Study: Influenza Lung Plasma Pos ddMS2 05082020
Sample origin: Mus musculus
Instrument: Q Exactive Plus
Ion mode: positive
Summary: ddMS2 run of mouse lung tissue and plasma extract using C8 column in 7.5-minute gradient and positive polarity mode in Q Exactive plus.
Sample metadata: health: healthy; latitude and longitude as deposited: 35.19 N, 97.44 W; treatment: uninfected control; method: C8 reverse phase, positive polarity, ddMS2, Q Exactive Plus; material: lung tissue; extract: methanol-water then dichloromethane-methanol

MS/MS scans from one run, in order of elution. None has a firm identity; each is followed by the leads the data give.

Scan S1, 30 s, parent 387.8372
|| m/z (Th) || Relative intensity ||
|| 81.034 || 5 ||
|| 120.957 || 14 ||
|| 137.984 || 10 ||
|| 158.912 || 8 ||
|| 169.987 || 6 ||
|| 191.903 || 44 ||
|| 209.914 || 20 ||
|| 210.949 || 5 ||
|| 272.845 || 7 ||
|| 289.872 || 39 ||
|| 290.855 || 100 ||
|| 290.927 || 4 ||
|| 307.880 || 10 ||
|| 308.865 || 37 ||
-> Reads as inorganic or metal-containing ion. Estimated probability 0.80.

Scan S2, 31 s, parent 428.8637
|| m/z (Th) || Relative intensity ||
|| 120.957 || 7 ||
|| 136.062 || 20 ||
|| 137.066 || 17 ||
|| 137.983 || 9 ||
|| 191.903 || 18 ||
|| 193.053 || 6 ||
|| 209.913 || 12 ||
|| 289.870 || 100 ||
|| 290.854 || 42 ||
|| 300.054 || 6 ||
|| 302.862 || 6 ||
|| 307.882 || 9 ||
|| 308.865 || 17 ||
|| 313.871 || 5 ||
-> Reads as inorganic or metal-containing ion. Estimated probability 0.80.

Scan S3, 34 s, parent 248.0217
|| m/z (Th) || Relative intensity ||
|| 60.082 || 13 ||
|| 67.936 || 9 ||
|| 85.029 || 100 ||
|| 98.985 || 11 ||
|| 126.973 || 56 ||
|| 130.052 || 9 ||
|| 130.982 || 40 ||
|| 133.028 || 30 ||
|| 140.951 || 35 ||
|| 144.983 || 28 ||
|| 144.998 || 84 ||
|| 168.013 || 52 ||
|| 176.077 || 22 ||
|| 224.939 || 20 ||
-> Small ions: 85.029 C4H5O2+. Possible markers: 85.029 (the acylcarnitine marker).

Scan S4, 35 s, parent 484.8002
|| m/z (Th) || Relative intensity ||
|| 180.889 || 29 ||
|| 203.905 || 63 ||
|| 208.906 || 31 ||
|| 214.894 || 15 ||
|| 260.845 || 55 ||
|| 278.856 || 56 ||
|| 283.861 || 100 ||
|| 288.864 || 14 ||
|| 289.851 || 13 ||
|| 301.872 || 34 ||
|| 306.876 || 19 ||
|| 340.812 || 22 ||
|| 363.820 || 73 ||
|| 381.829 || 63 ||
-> Reads as inorganic or metal-containing ion. Estimated probability 0.80.

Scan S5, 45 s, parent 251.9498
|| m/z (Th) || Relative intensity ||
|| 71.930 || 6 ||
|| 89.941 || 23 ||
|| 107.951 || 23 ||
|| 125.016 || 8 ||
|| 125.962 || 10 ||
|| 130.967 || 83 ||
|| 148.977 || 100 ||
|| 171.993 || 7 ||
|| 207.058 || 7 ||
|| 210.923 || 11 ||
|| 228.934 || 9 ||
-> Reads as inorganic or metal-containing ion. Estimated probability 0.80.

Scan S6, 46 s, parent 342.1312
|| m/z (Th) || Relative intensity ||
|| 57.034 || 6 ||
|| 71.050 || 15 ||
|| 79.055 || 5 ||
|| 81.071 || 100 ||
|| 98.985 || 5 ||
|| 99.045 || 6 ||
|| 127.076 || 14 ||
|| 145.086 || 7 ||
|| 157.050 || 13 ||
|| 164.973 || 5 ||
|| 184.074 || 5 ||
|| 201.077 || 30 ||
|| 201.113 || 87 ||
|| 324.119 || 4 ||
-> Best ion formula, uncertain: C12H25NO8P+. Class: Glycerophospholipids. Estimated probability 0.79.
Peaks: 57.034 C3H5O+; 71.050 C4H7O+; 79.055 C6H7+; 81.071 C6H9+; 98.985 H4O4P+; 99.045 C5H7O2+; 127.076 C7H11O2+; 145.086 C7H13O3+; 157.050 C7H9O4+; 184.074 C5H15NO4P+; 201.077 C9H13O5+; 201.113 C10H17O4+

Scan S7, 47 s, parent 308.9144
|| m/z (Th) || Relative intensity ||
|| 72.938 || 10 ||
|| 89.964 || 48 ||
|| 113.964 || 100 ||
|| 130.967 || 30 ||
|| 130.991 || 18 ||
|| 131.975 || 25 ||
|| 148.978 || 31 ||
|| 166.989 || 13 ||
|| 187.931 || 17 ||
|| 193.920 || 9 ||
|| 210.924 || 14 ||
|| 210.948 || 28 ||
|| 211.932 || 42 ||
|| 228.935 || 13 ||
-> Reads as inorganic or metal-containing ion. Estimated probability 0.80.

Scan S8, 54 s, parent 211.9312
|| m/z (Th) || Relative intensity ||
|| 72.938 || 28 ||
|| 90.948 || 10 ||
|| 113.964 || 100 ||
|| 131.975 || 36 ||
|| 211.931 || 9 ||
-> Reads as inorganic or metal-containing ion. Estimated probability 0.80.

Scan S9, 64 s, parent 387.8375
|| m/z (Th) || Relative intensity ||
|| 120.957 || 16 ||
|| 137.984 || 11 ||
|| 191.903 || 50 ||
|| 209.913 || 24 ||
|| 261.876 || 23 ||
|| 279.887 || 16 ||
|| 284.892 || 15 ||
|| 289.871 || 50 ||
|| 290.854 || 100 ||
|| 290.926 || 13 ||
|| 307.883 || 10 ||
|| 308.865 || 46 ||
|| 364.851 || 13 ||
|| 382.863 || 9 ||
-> Reads as inorganic or metal-containing ion. Estimated probability 0.80.

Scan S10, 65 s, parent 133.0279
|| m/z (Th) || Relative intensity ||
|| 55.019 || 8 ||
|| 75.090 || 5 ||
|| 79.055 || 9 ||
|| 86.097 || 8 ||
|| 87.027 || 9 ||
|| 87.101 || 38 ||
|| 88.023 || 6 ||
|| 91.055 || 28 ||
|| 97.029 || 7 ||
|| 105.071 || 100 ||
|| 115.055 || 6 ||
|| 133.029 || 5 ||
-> Small ions: 97.029 C5H5O2+, 55.019 C3H3O+.

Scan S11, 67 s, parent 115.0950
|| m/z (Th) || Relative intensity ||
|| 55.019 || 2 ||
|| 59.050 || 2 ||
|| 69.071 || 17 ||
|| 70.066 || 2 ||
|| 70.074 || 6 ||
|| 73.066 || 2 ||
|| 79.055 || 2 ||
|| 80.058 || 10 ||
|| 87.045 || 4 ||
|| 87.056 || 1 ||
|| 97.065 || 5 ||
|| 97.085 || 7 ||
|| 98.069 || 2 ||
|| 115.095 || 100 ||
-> Tentatively Caprolactam, OC1=NCCCCC1 (C6H11NO, [M+H]+). The selected precursor is its M+1 isotope peak. Estimated probability 0.55.

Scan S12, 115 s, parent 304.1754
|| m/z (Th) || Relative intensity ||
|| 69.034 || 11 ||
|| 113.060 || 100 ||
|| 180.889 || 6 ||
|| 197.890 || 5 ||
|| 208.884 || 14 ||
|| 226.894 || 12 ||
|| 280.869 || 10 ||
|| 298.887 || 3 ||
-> [M+NH4]+ of C14H22O6, probably C=C(C)C(=O)OCCOCCOCCOC(=O)C(=C)C. Estimated probability 0.74.
Ranked candidates for C14H22O6 [M+NH4]+: 74% C=C(C)C(=O)OCCOCCOCCOC(=O)C(=C)C; 26% something else
Peaks: 69.034 C4H5O+ (piece *C(=O)C(=C)C); 113.060 C6H9O2+ (piece *CCOC(=O)C(=C)C)

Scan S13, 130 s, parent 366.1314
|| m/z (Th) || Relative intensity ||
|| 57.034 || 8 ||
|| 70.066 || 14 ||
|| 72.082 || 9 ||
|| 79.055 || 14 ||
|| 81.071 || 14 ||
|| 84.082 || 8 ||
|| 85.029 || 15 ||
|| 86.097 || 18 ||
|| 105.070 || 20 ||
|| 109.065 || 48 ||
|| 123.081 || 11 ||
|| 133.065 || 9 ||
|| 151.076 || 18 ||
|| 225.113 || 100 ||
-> Ranked ion formulas (unconfirmed): C19H21NNaO5+ (score 0.31, explains 93%). Neutral losses: C2H8NO4P to 225.113. Small ions: 123.081 C8H11O+, 109.065 C7H9O+, 105.070 C8H9+, 86.097 C5H12N+, 85.029 C4H5O2+, 84.082 C5H10N+, 81.071 C6H9+, 79.055 C6H7+, 72.082 C4H10N+, 70.066 C4H8N+, 57.034 C3H5O+.

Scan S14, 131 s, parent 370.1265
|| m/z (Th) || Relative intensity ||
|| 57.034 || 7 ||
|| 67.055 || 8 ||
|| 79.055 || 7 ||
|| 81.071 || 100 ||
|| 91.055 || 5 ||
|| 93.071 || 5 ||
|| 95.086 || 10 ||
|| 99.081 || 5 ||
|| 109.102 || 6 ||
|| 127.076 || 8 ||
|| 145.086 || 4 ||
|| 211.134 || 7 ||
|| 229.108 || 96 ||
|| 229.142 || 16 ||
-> Ranked ion formulas (unconfirmed): C13H25NO9P+ (score 0.38, explains 94%); C18H21NNaO6+ (score 0.31, explains 94%). Small ions: 127.076 C7H11O2+, 109.102 C8H13+, 99.081 C6H11O+, 95.086 C7H11+, 91.055 C7H7+, 81.071 C6H9+, 79.055 C6H7+, 67.055 C5H7+, 57.034 C3H5O+.

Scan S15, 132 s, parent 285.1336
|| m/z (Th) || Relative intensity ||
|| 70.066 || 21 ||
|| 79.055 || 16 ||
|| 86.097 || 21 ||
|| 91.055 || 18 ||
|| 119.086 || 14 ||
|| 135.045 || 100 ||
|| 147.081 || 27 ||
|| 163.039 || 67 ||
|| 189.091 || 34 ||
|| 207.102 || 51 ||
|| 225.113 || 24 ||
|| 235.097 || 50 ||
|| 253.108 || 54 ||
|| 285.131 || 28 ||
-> Neutral losses: C2H4O2 to 225.113. Small ions: 119.086 C9H11+, 91.055 C7H7+, 86.097 C5H12N+, 79.055 C6H7+, 70.066 C4H8N+. Possible markers: 91.055 (benzyl or tropylium), 86.097 (leucine or isoleucine immonium), 70.066 (proline immonium).

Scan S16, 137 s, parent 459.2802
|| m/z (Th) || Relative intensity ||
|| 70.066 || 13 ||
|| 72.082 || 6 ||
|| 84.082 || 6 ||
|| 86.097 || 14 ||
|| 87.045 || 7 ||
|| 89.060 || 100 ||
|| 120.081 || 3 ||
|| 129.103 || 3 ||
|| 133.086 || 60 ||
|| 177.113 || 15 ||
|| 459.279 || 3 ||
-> Small ions: 89.060 C4H9O2+, 87.045 C4H7O2+, 86.097 C5H12N+, 84.082 C5H10N+, 72.082 C4H10N+, 70.066 C4H8N+. Possible markers: 89.060 (polyethylene glycol unit).

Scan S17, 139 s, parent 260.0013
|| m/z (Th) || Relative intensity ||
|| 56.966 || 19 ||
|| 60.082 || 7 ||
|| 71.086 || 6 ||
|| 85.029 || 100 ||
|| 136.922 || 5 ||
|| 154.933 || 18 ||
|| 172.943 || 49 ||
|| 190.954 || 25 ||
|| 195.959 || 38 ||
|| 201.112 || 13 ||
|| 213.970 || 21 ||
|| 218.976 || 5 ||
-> Reads as inorganic or metal-containing ion. Estimated probability 0.80.

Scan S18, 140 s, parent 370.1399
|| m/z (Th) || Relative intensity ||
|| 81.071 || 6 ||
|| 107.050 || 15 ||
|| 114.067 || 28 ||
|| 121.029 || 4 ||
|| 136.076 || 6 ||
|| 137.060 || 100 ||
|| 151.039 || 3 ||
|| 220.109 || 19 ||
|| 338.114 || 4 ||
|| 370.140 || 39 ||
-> Ranked ion formulas (unconfirmed): C19H20N3O5+ (score 0.81, explains 97%). If right, neutral C19H19N3O5, [M+H]+. Assuming C19H20N3O5+: main product ions: 338.114 C18H16N3O4+, 220.109 C11H14N3O2+, 137.060 C8H9O2+, 136.076 C8H10NO+, 121.029 C7H5O2+, 114.067 C4H8N3O+, 107.050 C7H7O+, 81.071 C6H9+.

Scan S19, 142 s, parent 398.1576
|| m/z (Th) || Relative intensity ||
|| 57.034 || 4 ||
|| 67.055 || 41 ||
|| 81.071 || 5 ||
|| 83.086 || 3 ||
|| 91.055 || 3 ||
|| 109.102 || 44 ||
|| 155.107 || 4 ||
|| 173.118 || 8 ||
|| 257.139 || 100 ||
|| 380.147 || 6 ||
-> Ranked ion formulas (unconfirmed): C15H29NO9P+ (score 0.79, explains 95%). If right, neutral C15H28NO9P, [M+H]+. Assuming C15H29NO9P+: assigned ions: 257.139 C13H21O5+, 173.118 C9H17O3+, 155.107 C9H15O2+, 109.102 C8H13+, 81.071 C6H9+, 67.055 C5H7+, 57.034 C3H5O+.

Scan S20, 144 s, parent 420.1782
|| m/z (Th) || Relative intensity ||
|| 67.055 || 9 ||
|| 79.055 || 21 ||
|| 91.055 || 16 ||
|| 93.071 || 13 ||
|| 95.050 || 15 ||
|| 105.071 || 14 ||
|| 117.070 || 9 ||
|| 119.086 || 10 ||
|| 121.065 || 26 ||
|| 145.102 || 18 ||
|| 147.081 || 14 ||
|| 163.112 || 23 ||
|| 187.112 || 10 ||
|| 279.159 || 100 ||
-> Ranked ion formulas (unconfirmed): C23H27NNaO5+ (score 0.13, explains 100%). Small ions: 145.102 C11H13+, 121.065 C8H9O+, 119.086 C9H11+, 117.070 C9H9+, 105.071 C8H9+, 95.050 C6H7O+, 93.071 C7H9+, 91.055 C7H7+, 79.055 C6H7+, 67.055 C5H7+. Possible markers: 91.055 (benzyl or tropylium).

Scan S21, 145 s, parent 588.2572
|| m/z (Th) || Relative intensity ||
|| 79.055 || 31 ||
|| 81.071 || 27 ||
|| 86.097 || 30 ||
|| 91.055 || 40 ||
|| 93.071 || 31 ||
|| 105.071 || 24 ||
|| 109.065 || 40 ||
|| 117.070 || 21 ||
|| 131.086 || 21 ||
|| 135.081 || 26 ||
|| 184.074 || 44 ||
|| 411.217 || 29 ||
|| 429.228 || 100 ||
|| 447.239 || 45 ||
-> Ranked ion formulas (unconfirmed): C27H43NO11P+ (score 0.58, explains 100%); C32H39NNaO8+ (score 0.22, explains 100%). Assuming C27H43NO11P+: fragments: 184.074 C5H15NO4P+, 135.081 C9H11O+, 131.086 C10H11+, 117.070 C9H9+, 109.065 C7H9O+, 105.071 C8H9+, 93.071 C7H9+, 91.055 C7H7+, 86.097 C5H12N+, 81.071 C6H9+, 79.055 C6H7+.

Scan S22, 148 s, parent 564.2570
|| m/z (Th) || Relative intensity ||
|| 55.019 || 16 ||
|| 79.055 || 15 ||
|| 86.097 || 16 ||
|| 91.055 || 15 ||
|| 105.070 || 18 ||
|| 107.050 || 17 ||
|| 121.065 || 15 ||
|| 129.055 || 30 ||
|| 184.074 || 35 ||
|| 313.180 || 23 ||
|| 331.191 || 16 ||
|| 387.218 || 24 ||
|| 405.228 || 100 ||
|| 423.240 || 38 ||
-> Ranked ion formulas (unconfirmed): C25H43NO11P+ (score 0.60, explains 100%). Assuming C25H43NO11P+: main product ions: 423.240 C23H35O7+, 313.180 C13H30O6P+, 184.074 C5H15NO4P+, 129.055 C6H9O3+, 121.065 C8H9O+, 107.050 C7H7O+, 105.070 C8H9+, 91.055 C7H7+, 86.097 C5H12N+, 79.055 C6H7+, 55.019 C3H3O+. Neutral losses: C2H8NO4P to 423.240.

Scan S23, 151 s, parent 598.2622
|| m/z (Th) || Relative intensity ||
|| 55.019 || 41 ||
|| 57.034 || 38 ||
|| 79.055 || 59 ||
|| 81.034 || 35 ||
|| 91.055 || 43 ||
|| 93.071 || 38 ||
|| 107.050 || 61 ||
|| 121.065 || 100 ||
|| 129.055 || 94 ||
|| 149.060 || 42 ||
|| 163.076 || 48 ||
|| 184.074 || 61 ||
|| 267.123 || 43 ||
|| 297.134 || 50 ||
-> Ranked ion formulas (unconfirmed): C30H41NNaO10+ (score 0.24, explains 100%). Small ions: 129.055 C6H9O3+, 121.065 C8H9O+, 107.050 C7H7O+, 93.071 C7H9+, 91.055 C7H7+, 81.034 C5H5O+, 79.055 C6H7+, 57.034 C3H5O+, 55.019 C3H3O+. Possible markers: 91.055 (benzyl or tropylium).

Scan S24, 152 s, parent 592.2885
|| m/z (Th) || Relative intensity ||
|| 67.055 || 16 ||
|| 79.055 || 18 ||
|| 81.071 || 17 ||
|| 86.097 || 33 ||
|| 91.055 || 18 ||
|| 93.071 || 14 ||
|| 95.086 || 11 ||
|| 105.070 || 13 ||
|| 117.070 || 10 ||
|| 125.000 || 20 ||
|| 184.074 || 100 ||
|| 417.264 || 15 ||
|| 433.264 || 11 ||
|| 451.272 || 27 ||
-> Ranked ion formulas (unconfirmed): C27H47NO11P+ (score 0.52, explains 96%); C32H43NNaO8+ (score 0.25, explains 100%). If right, neutral C27H46NO11P, [M+H]+. Assuming C27H47NO11P+: peaks explained: 451.272 C25H39O7+, 184.074 C5H15NO4P+, 125.000 C2H6O4P+, 117.070 C9H9+, 105.070 C8H9+, 95.086 C7H11+, 93.071 C7H9+, 91.055 C7H7+, 86.097 C5H12N+, 81.071 C6H9+, 79.055 C6H7+, 67.055 C5H7+. Neutral losses: C2H8NO4P to 451.272.

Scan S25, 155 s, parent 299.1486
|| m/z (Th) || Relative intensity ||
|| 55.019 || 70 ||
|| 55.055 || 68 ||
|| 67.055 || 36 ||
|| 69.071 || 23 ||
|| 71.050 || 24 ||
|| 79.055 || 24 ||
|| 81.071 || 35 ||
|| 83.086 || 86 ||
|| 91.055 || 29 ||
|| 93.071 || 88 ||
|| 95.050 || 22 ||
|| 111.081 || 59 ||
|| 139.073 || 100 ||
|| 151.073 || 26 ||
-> Composition C15H23O6+; not identified further. Estimated probability 0.99.
Peaks: 55.019 C3H3O+; 55.055 C4H7+; 67.055 C5H7+; 69.071 C5H9+; 71.050 C4H7O+; 79.055 C6H7+; 81.071 C6H9+; 83.086 C6H11+; 91.055 C7H7+; 93.071 C7H9+; 95.050 C6H7O+; 111.081 C7H11O+

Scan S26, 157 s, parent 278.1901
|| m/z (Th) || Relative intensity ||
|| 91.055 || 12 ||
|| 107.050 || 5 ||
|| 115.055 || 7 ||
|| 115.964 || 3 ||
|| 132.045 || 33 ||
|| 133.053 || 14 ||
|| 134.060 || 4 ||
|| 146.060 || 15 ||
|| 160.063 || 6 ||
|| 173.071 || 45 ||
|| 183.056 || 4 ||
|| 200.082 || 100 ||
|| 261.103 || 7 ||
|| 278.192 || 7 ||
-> Composition C20H24N+; not identified further. A better scan would help confirm this.

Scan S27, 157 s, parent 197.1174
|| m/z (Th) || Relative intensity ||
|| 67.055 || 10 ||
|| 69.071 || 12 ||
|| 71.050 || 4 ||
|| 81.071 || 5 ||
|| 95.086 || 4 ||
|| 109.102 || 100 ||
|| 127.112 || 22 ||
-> Composition C11H17O3+; not identified further. A better scan would help confirm this. Estimated probability 0.96.
Peaks: 67.055 C5H7+; 69.071 C5H9+; 81.071 C6H9+; 95.086 C7H11+; 109.102 C8H13+; 127.112 C8H15O+

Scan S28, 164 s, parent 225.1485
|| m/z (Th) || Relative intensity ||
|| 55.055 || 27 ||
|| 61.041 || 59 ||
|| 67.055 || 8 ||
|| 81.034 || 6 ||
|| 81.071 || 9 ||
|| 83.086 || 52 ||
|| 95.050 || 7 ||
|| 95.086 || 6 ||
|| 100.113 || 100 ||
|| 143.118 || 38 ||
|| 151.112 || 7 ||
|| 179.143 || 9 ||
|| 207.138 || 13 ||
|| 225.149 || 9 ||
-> Best ion formula, uncertain: C13H21O3+. This spectrum alone may not be enough to confirm it.

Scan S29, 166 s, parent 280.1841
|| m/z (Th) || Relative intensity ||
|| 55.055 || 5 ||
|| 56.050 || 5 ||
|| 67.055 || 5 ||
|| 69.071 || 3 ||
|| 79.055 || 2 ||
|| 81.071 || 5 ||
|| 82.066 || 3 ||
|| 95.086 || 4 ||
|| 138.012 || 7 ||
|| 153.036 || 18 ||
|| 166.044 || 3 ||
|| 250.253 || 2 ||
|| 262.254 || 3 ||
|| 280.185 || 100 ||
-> Ranked ion formulas (unconfirmed): C15H26N3S+ (score 0.45, explains 84%). Small ions: 95.086 C7H11+, 82.066 C5H8N+, 81.071 C6H9+, 79.055 C6H7+, 69.071 C5H9+, 67.055 C5H7+, 56.050 C3H6N+, 55.055 C4H7+.
